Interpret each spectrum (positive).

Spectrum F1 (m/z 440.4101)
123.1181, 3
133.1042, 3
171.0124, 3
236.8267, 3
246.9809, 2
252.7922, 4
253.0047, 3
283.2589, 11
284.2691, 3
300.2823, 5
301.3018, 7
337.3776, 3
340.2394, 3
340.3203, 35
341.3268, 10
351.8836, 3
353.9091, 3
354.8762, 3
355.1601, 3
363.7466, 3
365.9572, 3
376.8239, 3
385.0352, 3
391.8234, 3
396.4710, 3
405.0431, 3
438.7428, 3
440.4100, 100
Ion formula probably C27H54NO3+. Eluted at 330 s.
Assigned peaks: 340.3203 = C21H42NO2+ loss of C6H12O; 440.4100 = C27H54NO3+ (precursor)

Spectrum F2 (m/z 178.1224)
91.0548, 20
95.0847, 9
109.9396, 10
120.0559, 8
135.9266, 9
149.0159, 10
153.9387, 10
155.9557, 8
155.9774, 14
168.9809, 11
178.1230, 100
Ion formula probably C11H16NO+. Eluted at 361 s.

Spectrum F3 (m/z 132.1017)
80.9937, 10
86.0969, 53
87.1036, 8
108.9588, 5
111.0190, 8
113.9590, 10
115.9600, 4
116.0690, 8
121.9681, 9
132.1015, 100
Likely formula C6H13NO2 ([M+H]+, ion C6H14NO2+). A better scan would help confirm this. Eluted at 363 s.
Chance of each structure for C6H13NO2 [M+H]+: Leucine, CC(C)CC(N)C(=O)O, p=0.39; Isoleucine, CCC(C)C(N)C(=O)O, p=0.11; not listed, p=0.50
Assigned peaks: 86.0969 = C5H12N+ loss of CH2O2; 116.0690 = C5H10NO2+ loss of CH4; 132.1015 = C6H14NO2+ (precursor)

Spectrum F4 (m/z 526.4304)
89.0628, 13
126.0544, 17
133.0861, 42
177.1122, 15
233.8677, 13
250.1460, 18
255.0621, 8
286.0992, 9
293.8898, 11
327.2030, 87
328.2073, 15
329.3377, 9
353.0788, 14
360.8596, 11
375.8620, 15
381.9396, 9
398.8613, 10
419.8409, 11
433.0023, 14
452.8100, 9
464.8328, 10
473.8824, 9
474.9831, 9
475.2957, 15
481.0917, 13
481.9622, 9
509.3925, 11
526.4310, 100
Ion formula probably C27H60NO8+. The call may need more than this one scan. Eluted at 372 s.

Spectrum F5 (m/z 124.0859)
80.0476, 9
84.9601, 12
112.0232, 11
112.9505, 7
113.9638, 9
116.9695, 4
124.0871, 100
Ion formula probably C6H10N3+. A better scan would help confirm this. Eluted at 382 s.

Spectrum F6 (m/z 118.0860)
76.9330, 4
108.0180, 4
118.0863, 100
The ion is C5H12NO2+. Eluted at 388 s.

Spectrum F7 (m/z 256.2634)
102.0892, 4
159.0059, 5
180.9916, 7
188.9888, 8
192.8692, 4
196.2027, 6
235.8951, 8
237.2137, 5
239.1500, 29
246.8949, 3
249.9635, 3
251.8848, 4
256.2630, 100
Ion formula probably C16H34NO+. A better scan would help confirm this. Eluted at 390 s.

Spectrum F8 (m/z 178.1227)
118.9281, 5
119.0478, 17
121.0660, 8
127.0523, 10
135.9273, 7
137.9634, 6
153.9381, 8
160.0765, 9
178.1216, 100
Ion formula probably C11H16NO+. Eluted at 394 s.

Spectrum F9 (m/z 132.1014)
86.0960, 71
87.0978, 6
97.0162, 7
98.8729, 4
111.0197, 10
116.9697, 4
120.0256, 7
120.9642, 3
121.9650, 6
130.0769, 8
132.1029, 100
Tentatively Leucine, CC(C)CC(N)C(=O)O or a related isomer (C6H13NO2, [M+H]+). A better scan would help confirm this. Eluted at 396 s.
Chance of each structure for C6H13NO2 [M+H]+: Leucine, CC(C)CC(N)C(=O)O, p=0.59; Isoleucine, CCC(C)C(N)C(=O)O, p=0.05; not listed, p=0.36
Assigned peaks: 86.0960 = C5H12N+ loss of CH2O2; 132.1029 = C6H14NO2+ (precursor)

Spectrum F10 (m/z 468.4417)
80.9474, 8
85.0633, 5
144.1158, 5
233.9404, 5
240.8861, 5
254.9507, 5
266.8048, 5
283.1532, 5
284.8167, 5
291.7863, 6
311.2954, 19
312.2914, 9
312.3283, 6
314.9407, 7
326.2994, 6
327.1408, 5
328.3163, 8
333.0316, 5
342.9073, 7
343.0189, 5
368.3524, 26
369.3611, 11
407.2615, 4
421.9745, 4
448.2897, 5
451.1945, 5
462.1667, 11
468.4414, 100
Ion formula probably C29H58NO3+. Eluted at 400 s.

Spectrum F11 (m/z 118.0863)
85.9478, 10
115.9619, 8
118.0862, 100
The ion is C5H12NO2+. Eluted at 419 s.

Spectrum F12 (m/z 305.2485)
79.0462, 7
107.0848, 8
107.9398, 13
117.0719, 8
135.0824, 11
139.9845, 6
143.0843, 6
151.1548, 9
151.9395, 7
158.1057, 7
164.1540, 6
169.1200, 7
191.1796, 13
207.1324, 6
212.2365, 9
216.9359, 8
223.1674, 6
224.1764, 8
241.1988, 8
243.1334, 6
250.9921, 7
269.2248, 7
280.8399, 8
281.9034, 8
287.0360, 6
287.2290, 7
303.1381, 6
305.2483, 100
Ion formula probably C20H33O2+. Eluted at 423 s.

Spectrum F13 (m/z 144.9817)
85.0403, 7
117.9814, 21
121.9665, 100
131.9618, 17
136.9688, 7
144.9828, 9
Likely inorganic or metal-containing ion. Eluted at 424 s.

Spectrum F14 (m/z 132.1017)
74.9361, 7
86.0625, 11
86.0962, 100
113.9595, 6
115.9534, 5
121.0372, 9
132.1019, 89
Tentatively Leucine, CC(C)CC(N)C(=O)O or a related isomer (C6H13NO2, [M+H]+). A better scan would help confirm this. Eluted at 427 s.
Chance of each structure for C6H13NO2 [M+H]+: Leucine, CC(C)CC(N)C(=O)O, p=0.56; Isoleucine, CCC(C)C(N)C(=O)O, p=0.06; not listed, p=0.38
Assigned peaks: 86.0962 = C5H12N+ loss of CH2O2; 132.1019 = C6H14NO2+ (precursor)

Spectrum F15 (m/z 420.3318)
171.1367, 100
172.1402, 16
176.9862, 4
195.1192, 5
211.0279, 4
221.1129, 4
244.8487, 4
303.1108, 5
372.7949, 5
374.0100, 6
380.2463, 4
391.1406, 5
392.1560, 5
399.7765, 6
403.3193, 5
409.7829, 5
Ion formula probably C22H46NO6+. A better scan would help confirm this. Eluted at 442 s.
Assigned peaks: 171.1367 = C10H19O2+

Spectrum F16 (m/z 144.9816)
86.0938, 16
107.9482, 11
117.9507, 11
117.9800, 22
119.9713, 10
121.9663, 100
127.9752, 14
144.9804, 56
Likely inorganic or metal-containing ion. Eluted at 451 s.

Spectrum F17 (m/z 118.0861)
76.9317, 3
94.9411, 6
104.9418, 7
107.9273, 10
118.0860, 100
The ion is C5H12NO2+. Eluted at 453 s.

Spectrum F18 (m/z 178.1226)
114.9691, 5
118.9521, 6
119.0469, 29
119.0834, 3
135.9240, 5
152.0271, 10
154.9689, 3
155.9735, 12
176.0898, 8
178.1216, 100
The ion is C11H16NO+. A better scan would help confirm this. Eluted at 461 s.

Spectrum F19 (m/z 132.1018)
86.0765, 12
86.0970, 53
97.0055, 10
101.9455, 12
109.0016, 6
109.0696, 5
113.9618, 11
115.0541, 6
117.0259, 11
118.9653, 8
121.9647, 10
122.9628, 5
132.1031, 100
Precursor loses CH2O2 to 86.0970. Eluted at 462 s.

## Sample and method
Instrument: maXis
Run type: pooled QC
Data set: CalTech murine model autism study 1st set
Keywords: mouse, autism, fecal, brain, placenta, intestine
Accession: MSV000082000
